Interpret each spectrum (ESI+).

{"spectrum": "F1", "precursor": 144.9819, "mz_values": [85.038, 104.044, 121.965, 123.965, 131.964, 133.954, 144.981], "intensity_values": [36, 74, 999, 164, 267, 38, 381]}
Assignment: Reads as inorganic or metal-containing ion. RT 12.1 min.

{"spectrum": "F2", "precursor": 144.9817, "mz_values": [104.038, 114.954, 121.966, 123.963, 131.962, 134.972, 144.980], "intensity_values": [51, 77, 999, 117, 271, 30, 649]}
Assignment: Reads as inorganic or metal-containing ion. RT 12.0 min.

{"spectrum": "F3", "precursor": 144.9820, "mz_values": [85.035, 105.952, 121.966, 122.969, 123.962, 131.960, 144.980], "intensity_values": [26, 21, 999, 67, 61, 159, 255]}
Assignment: Reads as inorganic or metal-containing ion. RT 12.3 min.

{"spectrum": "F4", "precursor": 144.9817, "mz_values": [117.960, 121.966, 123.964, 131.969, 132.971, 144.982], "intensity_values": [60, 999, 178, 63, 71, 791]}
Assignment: Reads as inorganic or metal-containing ion. RT 12.3 min.

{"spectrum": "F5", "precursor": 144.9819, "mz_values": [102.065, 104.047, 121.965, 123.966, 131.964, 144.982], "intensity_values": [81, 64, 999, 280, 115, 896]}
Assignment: Reads as inorganic or metal-containing ion. This scan alone may not settle the call. RT 12.0 min.

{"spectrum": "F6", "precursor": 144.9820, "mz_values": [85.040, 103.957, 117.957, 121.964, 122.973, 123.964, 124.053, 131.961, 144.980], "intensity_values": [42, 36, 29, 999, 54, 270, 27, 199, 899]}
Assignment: Reads as inorganic or metal-containing ion. RT 12.3 min.

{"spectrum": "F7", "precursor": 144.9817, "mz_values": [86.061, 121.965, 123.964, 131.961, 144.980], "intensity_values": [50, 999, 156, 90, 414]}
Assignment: Reads as inorganic or metal-containing ion. RT 12.1 min.

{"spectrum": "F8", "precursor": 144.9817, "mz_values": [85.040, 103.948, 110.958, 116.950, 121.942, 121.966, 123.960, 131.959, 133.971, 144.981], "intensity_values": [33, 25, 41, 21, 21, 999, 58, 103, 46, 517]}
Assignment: Reads as inorganic or metal-containing ion. RT 12.3 min.

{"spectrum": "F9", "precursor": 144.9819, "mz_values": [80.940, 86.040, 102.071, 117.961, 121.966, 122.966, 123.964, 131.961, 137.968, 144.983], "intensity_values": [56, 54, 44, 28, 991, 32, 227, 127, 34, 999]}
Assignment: Reads as inorganic or metal-containing ion. RT 12.2 min.

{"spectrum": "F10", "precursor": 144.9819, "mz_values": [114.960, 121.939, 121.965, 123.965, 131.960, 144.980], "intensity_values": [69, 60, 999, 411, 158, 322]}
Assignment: Reads as inorganic or metal-containing ion. This scan alone may not settle the call. RT 12.0 min.

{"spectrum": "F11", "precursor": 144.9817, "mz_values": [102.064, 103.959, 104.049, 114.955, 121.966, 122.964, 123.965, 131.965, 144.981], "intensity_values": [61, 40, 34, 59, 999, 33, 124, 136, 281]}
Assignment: Reads as inorganic or metal-containing ion. RT 12.1 min.

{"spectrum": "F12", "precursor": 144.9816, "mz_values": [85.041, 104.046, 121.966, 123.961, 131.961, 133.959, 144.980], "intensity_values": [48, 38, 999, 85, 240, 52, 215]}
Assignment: Reads as inorganic or metal-containing ion. RT 12.2 min.

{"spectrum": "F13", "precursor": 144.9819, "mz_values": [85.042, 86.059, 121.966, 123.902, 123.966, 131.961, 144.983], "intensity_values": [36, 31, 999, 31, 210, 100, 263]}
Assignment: Reads as inorganic or metal-containing ion. RT 12.3 min.

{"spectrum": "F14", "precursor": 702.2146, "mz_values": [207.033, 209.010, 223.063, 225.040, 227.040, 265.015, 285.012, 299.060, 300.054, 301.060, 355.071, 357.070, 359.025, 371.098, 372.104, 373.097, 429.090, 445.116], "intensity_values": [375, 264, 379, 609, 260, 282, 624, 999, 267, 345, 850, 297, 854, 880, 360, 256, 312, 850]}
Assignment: Reads as siloxane background ion. This scan alone may not settle the call. RT 12.1 min.

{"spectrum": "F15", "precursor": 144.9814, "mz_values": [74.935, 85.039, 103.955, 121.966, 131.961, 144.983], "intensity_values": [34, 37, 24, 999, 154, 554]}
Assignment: Reads as inorganic or metal-containing ion. RT 12.1 min.

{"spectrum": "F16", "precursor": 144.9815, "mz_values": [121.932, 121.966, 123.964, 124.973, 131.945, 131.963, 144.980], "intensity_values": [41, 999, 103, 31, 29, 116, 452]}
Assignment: Reads as inorganic or metal-containing ion. RT 12.2 min.

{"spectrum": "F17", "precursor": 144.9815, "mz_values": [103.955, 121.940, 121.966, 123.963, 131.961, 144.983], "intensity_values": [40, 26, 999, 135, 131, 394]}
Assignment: Reads as inorganic or metal-containing ion. RT 12.2 min.

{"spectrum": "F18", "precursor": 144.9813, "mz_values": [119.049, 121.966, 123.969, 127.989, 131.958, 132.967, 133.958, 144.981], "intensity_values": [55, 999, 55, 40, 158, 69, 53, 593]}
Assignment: Reads as inorganic or metal-containing ion. This scan alone may not settle the call. RT 12.0 min.

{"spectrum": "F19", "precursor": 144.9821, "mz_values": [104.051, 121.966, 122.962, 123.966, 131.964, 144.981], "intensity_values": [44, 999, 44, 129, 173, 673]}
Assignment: Reads as inorganic or metal-containing ion. RT 12.2 min.

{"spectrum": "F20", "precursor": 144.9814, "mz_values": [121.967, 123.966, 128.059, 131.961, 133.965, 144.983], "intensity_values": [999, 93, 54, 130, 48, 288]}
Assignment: Reads as inorganic or metal-containing ion. RT 12.1 min.

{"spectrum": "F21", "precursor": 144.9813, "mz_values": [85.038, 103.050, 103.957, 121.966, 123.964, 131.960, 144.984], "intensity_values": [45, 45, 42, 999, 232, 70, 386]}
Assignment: Reads as inorganic or metal-containing ion. RT 12.1 min.

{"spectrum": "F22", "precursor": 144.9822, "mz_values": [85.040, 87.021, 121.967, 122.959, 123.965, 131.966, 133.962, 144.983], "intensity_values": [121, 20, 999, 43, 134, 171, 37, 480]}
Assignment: Reads as inorganic or metal-containing ion. RT 12.1 min.

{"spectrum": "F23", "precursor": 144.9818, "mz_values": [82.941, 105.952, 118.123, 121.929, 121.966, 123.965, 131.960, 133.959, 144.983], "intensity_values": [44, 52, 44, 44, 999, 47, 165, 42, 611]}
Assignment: Reads as inorganic or metal-containing ion. RT 12.2 min.

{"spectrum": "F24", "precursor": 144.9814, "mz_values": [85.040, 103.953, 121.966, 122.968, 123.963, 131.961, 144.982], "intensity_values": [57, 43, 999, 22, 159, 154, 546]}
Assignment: Reads as inorganic or metal-containing ion. RT 12.2 min.

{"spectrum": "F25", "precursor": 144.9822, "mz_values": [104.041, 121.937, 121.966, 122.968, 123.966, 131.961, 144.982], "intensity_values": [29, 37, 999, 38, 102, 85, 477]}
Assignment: Reads as inorganic or metal-containing ion. RT 12.2 min.

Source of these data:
Mass spectrometer: maXis 4G
Run type: blank
Dataset: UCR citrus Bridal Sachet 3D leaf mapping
